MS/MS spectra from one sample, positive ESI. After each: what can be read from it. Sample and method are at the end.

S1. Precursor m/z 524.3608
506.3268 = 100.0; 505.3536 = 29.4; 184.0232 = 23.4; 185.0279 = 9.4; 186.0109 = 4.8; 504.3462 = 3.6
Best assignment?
Ion formula C26H53NO7P+; adduct and structure open. The selected precursor is its M+2 isotope peak. It comes off at 465 s.

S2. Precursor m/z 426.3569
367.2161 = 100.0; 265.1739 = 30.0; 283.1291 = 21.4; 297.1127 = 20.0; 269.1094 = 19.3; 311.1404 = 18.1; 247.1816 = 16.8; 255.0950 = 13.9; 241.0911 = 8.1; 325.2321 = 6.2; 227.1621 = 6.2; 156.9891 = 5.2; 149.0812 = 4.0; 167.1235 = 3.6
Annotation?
Ion formula probably C25H48NO4+. This scan alone may not settle the call. Much of the strong signal is not assigned to this ion. It comes off at 448 s.

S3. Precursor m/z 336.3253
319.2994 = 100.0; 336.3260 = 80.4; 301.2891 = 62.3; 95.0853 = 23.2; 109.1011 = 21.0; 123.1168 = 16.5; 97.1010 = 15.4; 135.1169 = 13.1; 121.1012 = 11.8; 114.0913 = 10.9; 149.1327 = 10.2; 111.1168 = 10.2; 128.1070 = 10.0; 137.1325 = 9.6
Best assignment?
A weak lead: FA 22:2 amide, C22H41NO, [M+H]+. Confidence 0.63. It comes off at 458 s.
Annotated peaks: m/z 95.0853 C7H11+; m/z 97.1010 C7H13+; m/z 109.1011 C8H13+; m/z 111.1168 C8H15+; m/z 114.0913 C6H12NO+; m/z 121.1012 C9H13+; m/z 123.1168 C9H15+; m/z 128.1070 C7H14NO+; m/z 135.1169 C10H15+; m/z 137.1325 C10H17+; m/z 149.1327 C11H17+; m/z 301.2891 C22H37+ (loss of H2O + NH3); m/z 319.2994 C22H39O+ (loss of NH3); m/z 336.3260 C22H42NO+ (precursor)

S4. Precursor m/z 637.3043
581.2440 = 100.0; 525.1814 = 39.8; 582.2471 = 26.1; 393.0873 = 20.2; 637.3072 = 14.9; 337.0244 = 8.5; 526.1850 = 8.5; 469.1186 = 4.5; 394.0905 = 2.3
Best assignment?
Ion formula probably C33H51O8P2+. Confidence 0.58. It comes off at 468 s.
Annotated peaks: m/z 337.0244 C11H15O8P2+; m/z 393.0873 C15H23O8P2+; m/z 469.1186 C21H27O8P2+; m/z 525.1814 C25H35O8P2+; m/z 581.2440 C29H43O8P2+ (loss of C4H8); m/z 637.3072 C33H51O8P2+ (precursor)
Chance of each structure for C33H50O8P2 [M+H]+: CC(C)(C)c1ccc(OP2(=O)OCC3(CO2)COP(=O)(Oc2ccc(C(C)(C)C)cc2C(C)(C)C)OC3)c(C(C)(C)C)c1 (0.47); other (0.53)

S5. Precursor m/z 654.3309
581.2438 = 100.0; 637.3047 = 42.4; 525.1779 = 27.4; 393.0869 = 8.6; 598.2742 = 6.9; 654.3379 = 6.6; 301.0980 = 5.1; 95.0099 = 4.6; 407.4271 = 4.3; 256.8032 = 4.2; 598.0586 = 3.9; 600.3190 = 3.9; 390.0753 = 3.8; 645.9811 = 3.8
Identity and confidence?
Ion formula probably C33H54NO8P2+. Confidence 0.58. It comes off at 470 s.
Annotated peaks: m/z 301.0980 C17H18O3P+; m/z 393.0869 C15H23O8P2+; m/z 581.2438 C29H43O8P2+ (loss of C4H11N); m/z 637.3047 C33H51O8P2+ (loss of NH3); m/z 654.3379 C33H54NO8P2+ (precursor)
Chance of each structure for C33H50O8P2 [M+NH4]+: CC(C)(C)c1ccc(OP2(=O)OCC3(CO2)COP(=O)(Oc2ccc(C(C)(C)C)cc2C(C)(C)C)OC3)c(C(C)(C)C)c1 (0.33); other (0.67)

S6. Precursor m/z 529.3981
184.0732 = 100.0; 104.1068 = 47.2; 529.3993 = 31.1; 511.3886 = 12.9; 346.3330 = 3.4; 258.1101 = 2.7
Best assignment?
Tentative formulas, best first: C25H58N2O7P+ 0.21. Neutral losses: H2O to 511.3886. Small ions: 104.1068 C5H14NO+. Often a marker: 104.1068 (choline); isomers are possible. It comes off at 462 s.

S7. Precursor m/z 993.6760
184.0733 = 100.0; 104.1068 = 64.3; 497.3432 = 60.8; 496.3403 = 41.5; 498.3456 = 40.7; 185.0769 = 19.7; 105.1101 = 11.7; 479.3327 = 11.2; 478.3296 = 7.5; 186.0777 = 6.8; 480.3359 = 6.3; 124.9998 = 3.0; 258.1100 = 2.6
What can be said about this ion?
Ion formula probably C48H101N2O14P2+. The selected precursor is its M+2 isotope peak. Confidence 0.84. It comes off at 452 s.

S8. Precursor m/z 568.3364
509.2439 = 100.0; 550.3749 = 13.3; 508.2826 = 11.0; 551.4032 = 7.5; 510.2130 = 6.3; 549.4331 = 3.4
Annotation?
Ion formula C28H52NNaO7P+; adduct and structure open. This scan alone may not settle the call. Much of the strong signal is not assigned to this ion. It comes off at 444 s.

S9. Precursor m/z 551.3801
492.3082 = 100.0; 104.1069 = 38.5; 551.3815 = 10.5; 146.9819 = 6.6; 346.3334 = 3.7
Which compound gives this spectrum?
Neutral losses: C3H9N to 492.3082. Small ions: 104.1069 C5H14NO+. Often a marker: 104.1069 (choline); isomers are possible. It comes off at 460 s.

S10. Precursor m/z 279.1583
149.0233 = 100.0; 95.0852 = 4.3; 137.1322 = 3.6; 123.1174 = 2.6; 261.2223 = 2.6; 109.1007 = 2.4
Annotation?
Tentatively Dibutyl phthalate, CCCCOC(=O)c1ccccc1C(=O)OCCCC or a related isomer (C16H22O4, [M+H]+). Likely class: Benzene and substituted derivatives. Confidence 0.51. It comes off at 455 s.
Annotated peaks: m/z 95.0852 C7H11+; m/z 149.0233 C8H5O3+
Chance of each structure for C16H22O4 [M+H]+: Dibutyl phthalate, CCCCOC(=O)c1ccccc1C(=O)OCCCC (0.51); Diisobutyl phthalate, CC(C)COC(=O)c1ccccc1C(=O)OCC(C)C (0.07); MEHP, CCCCC(CC)COC(=O)c1ccccc1C(=O)O (0.05); other (0.37)

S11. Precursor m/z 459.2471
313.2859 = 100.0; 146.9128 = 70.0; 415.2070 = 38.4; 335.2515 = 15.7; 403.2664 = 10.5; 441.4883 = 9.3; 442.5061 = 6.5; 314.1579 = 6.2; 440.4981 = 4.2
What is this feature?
Ion formula probably C21H41NaO7P+. This scan alone may not settle the call. Much of the strong signal is not assigned to this ion. It comes off at 455 s.

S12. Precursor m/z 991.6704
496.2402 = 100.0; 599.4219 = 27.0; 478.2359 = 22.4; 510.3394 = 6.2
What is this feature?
Ion formula probably C48H101N2O14P2+. It comes off at 462 s.

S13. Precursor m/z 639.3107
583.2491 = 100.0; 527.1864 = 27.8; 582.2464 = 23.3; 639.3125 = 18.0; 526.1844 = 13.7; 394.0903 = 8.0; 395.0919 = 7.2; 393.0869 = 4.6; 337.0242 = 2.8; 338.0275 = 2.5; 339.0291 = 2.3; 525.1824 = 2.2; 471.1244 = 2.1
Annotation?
Tentative formulas, best first: C31H47N2O12+ 0.10. Neutral losses: C4H8 to 583.2491. It comes off at 471 s.

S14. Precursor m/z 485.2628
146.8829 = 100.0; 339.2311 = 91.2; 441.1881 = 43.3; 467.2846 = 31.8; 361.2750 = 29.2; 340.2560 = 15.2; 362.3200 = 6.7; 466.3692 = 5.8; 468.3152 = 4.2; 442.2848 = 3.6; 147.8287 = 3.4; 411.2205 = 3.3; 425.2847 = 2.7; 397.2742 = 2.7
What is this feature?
Ion formula C23H43NaO7P+; adduct and structure open. This scan alone may not settle the call. It comes off at 469 s.

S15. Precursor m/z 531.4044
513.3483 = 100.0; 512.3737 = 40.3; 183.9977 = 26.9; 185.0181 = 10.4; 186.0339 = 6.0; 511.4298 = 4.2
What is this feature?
Ion formula probably C33H55O5+. This scan alone may not settle the call. Much of the strong signal is not assigned to this ion. It comes off at 464 s.

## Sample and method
Organism: Homo sapiens
MS platform: LTQ Velos ETD
Material: blood plasma
Clinical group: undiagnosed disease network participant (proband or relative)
Method: LC-MS/MS lipidomics positive mode
Data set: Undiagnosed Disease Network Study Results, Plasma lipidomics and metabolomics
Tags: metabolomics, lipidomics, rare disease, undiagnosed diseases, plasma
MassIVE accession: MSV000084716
